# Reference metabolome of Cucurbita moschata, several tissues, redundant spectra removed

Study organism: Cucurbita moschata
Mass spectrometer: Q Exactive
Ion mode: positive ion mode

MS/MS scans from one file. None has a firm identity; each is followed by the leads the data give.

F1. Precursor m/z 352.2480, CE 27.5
m/z 67.055[38] "C5H7+"; 69.071[43] "C5H9+"; 79.055[27] "C6H7+"; 80.050[31] "C5H6N+"; 81.071[28] "C6H9+"; 91.055[26] "C7H7+"; 93.070[26] "C7H9+"; 105.070[30] "C8H9+"; 107.086[25] "C8H11+"; 222.149[30] "C13H20NO2+"; 275.200[45] "C18H27O2+ (loss of C2H7NO2)"; 292.227[100]; 334.237[32]; 352.249[75] "C20H34NO4+ precursor"
Call: Ion formula C20H34NO4+; adduct and structure open. (p = 0.99)

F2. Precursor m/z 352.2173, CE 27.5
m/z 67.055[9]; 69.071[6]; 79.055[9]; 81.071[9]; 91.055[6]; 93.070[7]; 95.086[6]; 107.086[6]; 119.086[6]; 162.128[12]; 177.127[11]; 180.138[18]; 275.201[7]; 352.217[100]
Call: Fragments with one fitting formula: 119.086 C9H11+, 107.086 C8H11+, 95.086 C7H11+, 93.070 C7H9+, 91.055 C7H7+, 81.071 C6H9+, 79.055 C6H7+.

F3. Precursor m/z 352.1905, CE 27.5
m/z 79.055[3]; 107.049[100] "C7H7O+"; 140.107[25] "C8H14NO+"; 246.149[22] "C15H20NO2+"; 292.227[3]; 352.190[6] "C22H26NO3+ precursor"
Call: Ion formula probably C22H26NO3+. (p = 0.85)
